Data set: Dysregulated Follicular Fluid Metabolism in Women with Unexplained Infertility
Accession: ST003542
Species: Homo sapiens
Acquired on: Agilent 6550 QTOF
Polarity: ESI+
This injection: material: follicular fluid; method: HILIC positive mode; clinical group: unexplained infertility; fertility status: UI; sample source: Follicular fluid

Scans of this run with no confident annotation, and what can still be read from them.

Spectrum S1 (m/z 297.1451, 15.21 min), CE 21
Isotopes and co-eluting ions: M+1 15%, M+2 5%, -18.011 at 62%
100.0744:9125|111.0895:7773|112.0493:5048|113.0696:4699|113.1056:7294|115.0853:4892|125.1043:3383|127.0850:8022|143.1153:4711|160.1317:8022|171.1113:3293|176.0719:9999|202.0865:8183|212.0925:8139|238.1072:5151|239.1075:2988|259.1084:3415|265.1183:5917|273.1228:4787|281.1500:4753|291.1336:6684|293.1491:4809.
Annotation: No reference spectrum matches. No formula scored well. Losses from the precursor: CH4O to 265.1183. Fragments with one fitting formula: 115.0853 C5H11N2O+, 113.1056 C6H13N2+, 113.0696 C5H9N2O+, 112.0493 C4H6N3O+.

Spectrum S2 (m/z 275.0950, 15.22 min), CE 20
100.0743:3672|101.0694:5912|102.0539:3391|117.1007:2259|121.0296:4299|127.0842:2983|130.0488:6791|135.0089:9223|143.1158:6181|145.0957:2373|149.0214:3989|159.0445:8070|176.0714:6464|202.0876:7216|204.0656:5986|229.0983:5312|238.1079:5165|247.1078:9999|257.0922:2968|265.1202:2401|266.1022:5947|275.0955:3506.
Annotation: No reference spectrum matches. No formula scored well.

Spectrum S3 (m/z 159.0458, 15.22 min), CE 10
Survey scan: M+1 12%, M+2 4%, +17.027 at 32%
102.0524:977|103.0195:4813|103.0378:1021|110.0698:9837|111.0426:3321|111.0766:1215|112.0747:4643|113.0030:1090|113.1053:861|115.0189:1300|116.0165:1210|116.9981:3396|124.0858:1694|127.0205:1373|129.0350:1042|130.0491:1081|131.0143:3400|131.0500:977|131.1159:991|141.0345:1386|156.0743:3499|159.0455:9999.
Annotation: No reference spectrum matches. No formula scored well. Losses from the precursor: H2O to 141.0345, C2H4 to 131.0143, C3H6 to 116.9981, CH4S to 111.0426. Fragments with one fitting formula: 110.0698 C5H8N3+. Possible markers: 110.0698 (histidine immonium).

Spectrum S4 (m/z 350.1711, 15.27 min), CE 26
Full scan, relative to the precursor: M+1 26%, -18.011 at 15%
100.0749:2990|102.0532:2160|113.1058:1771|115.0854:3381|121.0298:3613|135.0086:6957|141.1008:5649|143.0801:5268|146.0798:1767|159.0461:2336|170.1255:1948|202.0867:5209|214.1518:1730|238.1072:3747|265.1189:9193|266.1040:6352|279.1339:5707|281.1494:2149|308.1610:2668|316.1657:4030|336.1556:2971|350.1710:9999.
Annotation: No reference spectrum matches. No formula scored well. Losses from the precursor: C2H2O to 308.1610. Fragments with one fitting formula: 146.0798 C6H12NO3+, 143.0801 C6H11N2O2+, 115.0854 C5H11N2O+, 113.1058 C6H13N2+, 102.0532 C4H8NO2+.

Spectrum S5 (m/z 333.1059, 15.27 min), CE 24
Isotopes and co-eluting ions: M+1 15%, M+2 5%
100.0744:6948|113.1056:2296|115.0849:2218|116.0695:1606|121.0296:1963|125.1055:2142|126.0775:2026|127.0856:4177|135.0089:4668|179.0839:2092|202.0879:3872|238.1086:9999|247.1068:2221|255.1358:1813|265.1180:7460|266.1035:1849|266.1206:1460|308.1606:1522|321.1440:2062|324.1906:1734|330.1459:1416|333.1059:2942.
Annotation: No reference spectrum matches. No formula scored well. Losses from the precursor: C3H2O3 to 247.1068. Fragments with one fitting formula: 125.1055 C7H13N2+, 116.0695 C5H10NO2+, 115.0849 C5H11N2O+, 113.1056 C6H13N2+.

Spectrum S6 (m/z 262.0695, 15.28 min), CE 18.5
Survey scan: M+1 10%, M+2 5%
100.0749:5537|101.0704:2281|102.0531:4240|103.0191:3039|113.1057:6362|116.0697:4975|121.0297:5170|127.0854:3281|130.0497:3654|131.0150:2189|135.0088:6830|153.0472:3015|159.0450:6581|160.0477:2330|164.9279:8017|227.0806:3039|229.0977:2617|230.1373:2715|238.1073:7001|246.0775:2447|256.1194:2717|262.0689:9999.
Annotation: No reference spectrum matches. No formula scored well. Fragments with one fitting formula: 130.0497 C5H8NO3+, 116.0697 C5H10NO2+, 113.1057 C6H13N2+, 101.0704 C4H9N2O+.

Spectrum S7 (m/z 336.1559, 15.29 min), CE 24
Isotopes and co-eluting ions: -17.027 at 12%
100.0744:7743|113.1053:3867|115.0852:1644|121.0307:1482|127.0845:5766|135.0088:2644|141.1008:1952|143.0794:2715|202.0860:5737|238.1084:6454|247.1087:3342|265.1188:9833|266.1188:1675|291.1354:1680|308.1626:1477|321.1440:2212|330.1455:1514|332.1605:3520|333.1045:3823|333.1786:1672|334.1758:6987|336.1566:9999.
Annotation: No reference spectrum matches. No formula scored well. Losses from the precursor: CH3NO to 291.1354. Fragments with one fitting formula: 115.0852 C5H11N2O+.

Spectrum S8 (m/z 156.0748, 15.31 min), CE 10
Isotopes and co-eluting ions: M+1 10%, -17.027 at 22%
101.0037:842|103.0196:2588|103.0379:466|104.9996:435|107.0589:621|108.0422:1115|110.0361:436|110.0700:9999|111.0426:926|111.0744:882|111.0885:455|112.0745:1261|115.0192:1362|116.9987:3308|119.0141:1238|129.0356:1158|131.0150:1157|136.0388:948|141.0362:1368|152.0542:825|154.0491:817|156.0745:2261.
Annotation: Likely histidine, NC(Cc1c[nH]cn1)C(=O)O (C6H9N3O2, [M+H]+).

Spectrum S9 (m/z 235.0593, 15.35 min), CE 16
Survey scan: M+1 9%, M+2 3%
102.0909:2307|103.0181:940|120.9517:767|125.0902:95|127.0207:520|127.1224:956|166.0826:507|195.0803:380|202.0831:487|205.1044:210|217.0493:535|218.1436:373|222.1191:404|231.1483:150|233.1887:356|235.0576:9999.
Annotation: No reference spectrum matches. No formula scored well. Losses from the precursor: H2O to 217.0493, C5H8O4 to 103.0181. Fragments with one fitting formula: 102.0909 C5H12NO+.

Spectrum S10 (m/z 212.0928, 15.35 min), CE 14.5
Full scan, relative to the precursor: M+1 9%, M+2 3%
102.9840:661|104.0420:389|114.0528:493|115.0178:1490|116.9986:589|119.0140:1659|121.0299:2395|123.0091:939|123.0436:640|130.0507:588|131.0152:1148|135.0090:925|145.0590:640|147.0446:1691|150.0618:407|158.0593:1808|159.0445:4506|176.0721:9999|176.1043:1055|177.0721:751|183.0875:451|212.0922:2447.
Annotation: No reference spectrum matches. No formula scored well. Losses from the precursor: 2 H2O to 176.0721, C3H9NO2 to 121.0299. Fragments with one fitting formula: 123.0436 C7H7O2+.

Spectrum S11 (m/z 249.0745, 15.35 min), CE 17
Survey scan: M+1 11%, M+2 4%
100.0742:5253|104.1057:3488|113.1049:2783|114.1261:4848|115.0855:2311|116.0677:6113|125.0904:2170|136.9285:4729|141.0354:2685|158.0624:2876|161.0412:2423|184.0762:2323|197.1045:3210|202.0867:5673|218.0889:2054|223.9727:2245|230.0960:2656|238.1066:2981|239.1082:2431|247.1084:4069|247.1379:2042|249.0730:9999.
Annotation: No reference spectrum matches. No formula scored well. Fragments with one fitting formula: 115.0855 C5H11N2O+, 104.1057 C5H14NO+. Possible markers: 104.1057 (choline).

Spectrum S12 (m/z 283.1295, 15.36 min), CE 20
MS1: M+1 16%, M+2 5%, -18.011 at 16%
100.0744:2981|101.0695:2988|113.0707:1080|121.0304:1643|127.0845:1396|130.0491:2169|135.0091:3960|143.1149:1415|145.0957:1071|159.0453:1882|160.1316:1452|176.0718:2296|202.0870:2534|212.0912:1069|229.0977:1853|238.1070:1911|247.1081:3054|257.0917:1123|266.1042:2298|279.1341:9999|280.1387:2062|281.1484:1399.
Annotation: Likely metal adduct ion.

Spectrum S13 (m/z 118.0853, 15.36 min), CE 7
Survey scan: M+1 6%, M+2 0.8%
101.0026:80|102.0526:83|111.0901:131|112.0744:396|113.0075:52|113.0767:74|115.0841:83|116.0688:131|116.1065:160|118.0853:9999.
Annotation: Composition C5H12NO2+; not identified further. A better scan would help confirm this.

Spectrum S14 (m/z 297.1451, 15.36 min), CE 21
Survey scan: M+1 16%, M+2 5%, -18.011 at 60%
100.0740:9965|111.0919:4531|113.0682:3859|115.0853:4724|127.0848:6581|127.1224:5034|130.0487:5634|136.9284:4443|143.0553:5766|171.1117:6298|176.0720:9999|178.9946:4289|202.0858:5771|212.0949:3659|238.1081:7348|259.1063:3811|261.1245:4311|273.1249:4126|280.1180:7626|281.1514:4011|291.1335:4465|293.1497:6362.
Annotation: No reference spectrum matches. Formula candidates: C11H25N2O5S+ 0.38. Losses from the precursor: NH3 to 280.1180, 2 H2O to 261.1245. Fragments with one fitting formula: 130.0487 C5H8NO3+, 127.1224 C7H15N2+, 115.0853 C5H11N2O+.

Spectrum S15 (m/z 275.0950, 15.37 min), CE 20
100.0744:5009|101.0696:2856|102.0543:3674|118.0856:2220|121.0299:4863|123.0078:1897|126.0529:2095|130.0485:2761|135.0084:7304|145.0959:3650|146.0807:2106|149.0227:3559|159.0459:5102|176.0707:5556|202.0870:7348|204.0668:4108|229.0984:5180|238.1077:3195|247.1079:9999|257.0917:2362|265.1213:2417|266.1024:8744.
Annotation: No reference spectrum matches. No formula scored well.

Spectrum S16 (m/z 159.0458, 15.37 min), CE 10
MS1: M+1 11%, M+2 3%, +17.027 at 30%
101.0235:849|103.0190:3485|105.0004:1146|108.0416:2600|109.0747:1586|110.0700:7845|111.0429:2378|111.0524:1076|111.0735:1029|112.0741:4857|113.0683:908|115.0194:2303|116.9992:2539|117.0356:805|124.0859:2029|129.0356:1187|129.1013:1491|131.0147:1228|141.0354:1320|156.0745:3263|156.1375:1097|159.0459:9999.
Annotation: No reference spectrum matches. No formula scored well. Losses from the precursor: H2O to 141.0354, C2H4 to 131.0147, C3H6 to 116.9992, CH4S to 111.0429. Fragments with one fitting formula: 110.0700 C5H8N3+. Possible markers: 110.0700 (histidine immonium).

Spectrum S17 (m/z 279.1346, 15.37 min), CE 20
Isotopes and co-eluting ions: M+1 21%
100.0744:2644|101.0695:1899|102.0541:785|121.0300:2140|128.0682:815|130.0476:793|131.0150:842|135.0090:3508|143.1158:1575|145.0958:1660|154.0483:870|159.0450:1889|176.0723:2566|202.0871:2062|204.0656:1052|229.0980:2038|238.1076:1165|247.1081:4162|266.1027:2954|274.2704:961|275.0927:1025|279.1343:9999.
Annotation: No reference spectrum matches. No formula scored well. Losses from the precursor: CH4O to 247.1081. Fragments with one fitting formula: 145.0958 C6H13N2O2+, 102.0541 C4H8NO2+, 101.0695 C4H9N2O+.

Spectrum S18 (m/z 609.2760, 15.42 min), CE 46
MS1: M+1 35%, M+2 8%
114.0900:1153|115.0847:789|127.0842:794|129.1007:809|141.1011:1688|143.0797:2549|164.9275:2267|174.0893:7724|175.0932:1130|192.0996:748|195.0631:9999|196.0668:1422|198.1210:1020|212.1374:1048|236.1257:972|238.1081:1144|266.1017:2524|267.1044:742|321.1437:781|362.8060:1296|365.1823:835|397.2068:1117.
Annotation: Tentatively Reserpine, COC(=O)C1C2CC3c4[nH]c5cc(OC)ccc5c4CCN3CC2CC(OC(=O)c2cc(OC)c(OC)c(OC)c2)C1OC (C33H40N2O9, [M+H]+).
Ranked candidates for C33H40N2O9 [M+H]+: Reserpine, COC(=O)C1C2CC3c4[nH]c5cc(OC)ccc5c4CCN3CC2CC(OC(=O)c2cc(OC)c(OC)c(OC)c2)C1OC: 62% | Methoserpidine, COC(=O)C1C2CC3c4[nH]c5ccc(OC)cc5c4CCN3CC2CC(OC(=O)c2cc(OC)c(OC)c(OC)c2)C1OC: 12% | not listed: 26%
Fragment ions: 114.0900 C6H12NO+ | 115.0847 C5H11N2O+ | 129.1007 C6H13N2O+ | 141.1011 C7H13N2O+ | 143.0797 C6H11N2O2+ | 174.0893 C11H12NO+ | 192.0996 C11H14NO2+ | 195.0631 C10H11O4+ | 236.1257 C13H18NO3+ | 238.1081 C15H14N2O+• | 266.1017 C16H14N2O2+• | 321.1437 C16H21N2O5+ | 365.1823 C22H25N2O3+

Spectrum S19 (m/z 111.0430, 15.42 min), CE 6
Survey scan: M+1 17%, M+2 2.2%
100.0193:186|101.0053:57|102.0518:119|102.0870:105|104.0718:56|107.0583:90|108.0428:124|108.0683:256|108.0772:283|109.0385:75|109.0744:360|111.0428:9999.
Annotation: Tentative composition C6H7O2+. May be an in-source fragment.

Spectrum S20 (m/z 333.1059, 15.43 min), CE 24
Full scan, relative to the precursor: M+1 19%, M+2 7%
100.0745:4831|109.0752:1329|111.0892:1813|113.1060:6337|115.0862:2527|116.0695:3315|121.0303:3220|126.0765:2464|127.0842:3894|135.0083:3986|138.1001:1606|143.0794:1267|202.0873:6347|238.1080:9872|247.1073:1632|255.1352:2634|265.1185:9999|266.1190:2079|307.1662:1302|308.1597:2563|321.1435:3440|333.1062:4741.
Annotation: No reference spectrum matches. No formula scored well. Fragments with one fitting formula: 143.0794 C6H11N2O2+, 116.0695 C5H10NO2+, 115.0862 C5H11N2O+, 113.1060 C6H13N2+, 109.0752 C6H9N2+.

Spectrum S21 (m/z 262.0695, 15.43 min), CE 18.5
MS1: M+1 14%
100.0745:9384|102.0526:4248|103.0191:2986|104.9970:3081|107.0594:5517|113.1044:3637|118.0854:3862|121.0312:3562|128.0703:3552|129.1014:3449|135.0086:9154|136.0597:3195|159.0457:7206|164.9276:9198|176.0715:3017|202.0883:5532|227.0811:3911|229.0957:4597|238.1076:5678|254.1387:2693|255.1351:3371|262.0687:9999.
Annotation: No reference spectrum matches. No formula scored well. Fragments with one fitting formula: 129.1014 C6H13N2O+, 128.0703 C6H10NO2+, 118.0854 C5H12NO2+, 107.0594 C6H7N2+.

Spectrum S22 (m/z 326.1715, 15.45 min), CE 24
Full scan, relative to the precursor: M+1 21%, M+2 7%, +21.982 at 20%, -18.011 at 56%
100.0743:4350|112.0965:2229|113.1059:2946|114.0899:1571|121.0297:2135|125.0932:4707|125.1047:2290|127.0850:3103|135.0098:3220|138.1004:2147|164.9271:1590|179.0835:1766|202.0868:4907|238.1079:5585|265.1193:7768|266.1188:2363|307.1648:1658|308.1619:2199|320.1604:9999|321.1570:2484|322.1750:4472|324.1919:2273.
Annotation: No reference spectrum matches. No formula scored well. Losses from the precursor: H2O to 308.1619. Fragments with one fitting formula: 113.1059 C6H13N2+.
